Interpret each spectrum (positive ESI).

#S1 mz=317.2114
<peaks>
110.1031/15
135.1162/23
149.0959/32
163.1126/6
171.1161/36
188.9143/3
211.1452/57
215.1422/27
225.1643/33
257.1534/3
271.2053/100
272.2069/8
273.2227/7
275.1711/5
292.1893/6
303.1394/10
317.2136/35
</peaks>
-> Ion C20H29O3+, likely [M+H]+ of C20H28O3; structure open. Confidence 0.72. Observed at 1.8 min.
Ranked candidates for C20H30O4 [M+H-H2O]+: CC(C)C1(O)C=C2C(=O)CC3C(C)(C(=O)O)CCCC3(C)C2CC1, p=14%; something else, p=86%
Peaks: 317.2136: C20H29O3+ (precursor); 273.2227: C19H29O+ loss of CO2; 271.2053: C19H27O+ loss of CH2O2; 225.1643: C17H21+ loss of C3H8O3; 215.1422: C15H19O+; 171.1161: C13H15+; 163.1126: C11H15O+; 149.0959: C10H13O+; 135.1162: C10H15+

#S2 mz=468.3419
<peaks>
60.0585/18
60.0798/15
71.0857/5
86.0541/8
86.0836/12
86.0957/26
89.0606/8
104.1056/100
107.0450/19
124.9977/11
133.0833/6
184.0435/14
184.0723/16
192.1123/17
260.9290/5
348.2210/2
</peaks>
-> Ion formula probably C23H51NO6P+. This scan alone may not settle the call. Observed at 1.7 min.

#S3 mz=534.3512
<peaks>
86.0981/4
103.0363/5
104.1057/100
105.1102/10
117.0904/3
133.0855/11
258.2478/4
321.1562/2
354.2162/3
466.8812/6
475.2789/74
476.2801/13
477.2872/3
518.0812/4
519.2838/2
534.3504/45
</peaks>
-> Ion formula C25H54NNaO7P+; adduct and structure open. Another ion of the same compound would help confirm this. Observed at 2.1 min.

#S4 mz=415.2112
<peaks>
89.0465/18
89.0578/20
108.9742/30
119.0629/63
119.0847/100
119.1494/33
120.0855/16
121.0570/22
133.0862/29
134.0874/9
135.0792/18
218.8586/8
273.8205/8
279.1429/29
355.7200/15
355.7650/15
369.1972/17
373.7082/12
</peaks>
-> Ion formula probably C24H31O6+. Some main peaks are unassigned, so the spectrum may be mixed. Observed at 1.0 min.

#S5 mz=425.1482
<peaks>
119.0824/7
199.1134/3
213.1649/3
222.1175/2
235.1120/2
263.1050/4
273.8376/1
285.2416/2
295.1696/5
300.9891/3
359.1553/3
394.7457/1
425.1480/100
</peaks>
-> Ion formula probably C21H26KN2O5+. Another ion of the same compound would help confirm this. Observed at 1.0 min.

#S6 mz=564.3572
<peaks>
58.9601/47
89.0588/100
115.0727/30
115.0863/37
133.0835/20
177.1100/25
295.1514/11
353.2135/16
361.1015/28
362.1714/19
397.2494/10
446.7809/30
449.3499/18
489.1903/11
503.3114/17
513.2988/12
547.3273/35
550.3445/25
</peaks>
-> Likely dodecaethylene glycol, OCCOCCOCCOCCOCCOCCOCCOCCOCCOCCOCCOCCO (C24H50O13, [M+NH4]+). Some main peaks are unassigned, so the spectrum may be mixed. Observed at 2.3 min.

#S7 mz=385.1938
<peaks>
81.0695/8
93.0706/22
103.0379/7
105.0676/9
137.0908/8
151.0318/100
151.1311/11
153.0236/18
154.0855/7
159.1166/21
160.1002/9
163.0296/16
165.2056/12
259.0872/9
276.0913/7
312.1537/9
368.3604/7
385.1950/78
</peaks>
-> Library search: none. No confident formula. By mass alone: 159.1166 C12H15+, 93.0706 C7H9+, 81.0695 C6H9+. Observed at 0.9 min.

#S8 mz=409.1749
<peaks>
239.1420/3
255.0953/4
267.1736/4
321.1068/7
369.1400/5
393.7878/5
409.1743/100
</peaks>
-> Ion formula probably C23H25N2O5+. This scan alone may not settle the call. Observed at 1.2 min.

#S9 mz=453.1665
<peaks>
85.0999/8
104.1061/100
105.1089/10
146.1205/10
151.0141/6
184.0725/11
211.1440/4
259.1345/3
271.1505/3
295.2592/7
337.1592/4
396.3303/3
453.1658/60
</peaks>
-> Ion formula probably C24H30KO6+. This scan alone may not settle the call. Some main peaks are unassigned, so the spectrum may be mixed. Observed at 1.3 min.

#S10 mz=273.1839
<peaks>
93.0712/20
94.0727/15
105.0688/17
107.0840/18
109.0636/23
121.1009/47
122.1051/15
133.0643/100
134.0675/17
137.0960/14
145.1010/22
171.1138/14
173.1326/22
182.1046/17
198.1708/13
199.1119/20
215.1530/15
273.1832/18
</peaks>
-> Ion formula probably C18H25O2+. Confidence 0.69. Observed at 1.0 min.
Peaks: 273.1832: C18H25O2+ (precursor); 199.1119: C14H15O+ loss of C4H10O; 173.1326: C13H17+; 145.1010: C11H13+; 137.0960: C9H13O+; 133.0643: C9H9O+; 121.1009: C9H13+; 105.0688: C8H9+

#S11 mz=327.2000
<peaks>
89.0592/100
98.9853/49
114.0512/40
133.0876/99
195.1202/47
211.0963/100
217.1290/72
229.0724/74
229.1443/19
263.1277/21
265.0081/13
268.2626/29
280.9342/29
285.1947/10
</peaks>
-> Likely heptaethylene glycol, OCCOCCOCCOCCOCCOCCOCCO (C14H30O8, [M+H]+). Observed at 1.0 min.

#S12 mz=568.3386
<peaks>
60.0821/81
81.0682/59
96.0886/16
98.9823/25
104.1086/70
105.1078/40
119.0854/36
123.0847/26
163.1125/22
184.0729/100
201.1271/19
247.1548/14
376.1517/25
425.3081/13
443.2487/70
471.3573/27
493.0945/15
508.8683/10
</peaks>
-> Ion formula C28H52NNaO7P+; adduct and structure open. Another ion of the same compound would help confirm this. Observed at 1.8 min.

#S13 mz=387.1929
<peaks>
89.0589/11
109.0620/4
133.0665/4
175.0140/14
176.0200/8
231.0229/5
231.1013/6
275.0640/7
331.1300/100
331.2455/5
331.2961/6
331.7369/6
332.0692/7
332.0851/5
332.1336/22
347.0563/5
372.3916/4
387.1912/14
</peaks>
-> Ion C21H27N2O5+, likely [M+H]+ of C21H26N2O5; structure open. Confidence 0.72. Observed at 1.1 min.
Peaks: 387.1912: C21H27N2O5+ (precursor); 331.1300: C17H19N2O5+ loss of C4H8; 231.1013: C14H15O3+

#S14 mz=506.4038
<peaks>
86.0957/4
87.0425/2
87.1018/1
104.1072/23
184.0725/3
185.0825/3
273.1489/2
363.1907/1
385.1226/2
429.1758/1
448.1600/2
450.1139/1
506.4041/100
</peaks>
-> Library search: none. Ranked ion formulas (unconfirmed): C27H56NO7+ 0.29. By mass alone: 104.1072 C5H14NO+, 86.0957 C5H12N+. Commonly read as 104.1072 (choline), though other structures fit. Observed at 2.3 min.

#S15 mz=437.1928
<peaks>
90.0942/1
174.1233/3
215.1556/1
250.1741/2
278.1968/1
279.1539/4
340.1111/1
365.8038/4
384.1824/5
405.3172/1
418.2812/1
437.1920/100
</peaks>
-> Ion formula probably C24H30NaO6+. This scan alone may not settle the call. Observed at 1.0 min.

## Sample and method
Organism: Tunicata
Instrument: 6545 Q-TOF LC/MS
Preparation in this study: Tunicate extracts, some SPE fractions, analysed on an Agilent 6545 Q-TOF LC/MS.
Method: Agilent 6545 Q-TOF LC/MS
Material: tunicate
Title: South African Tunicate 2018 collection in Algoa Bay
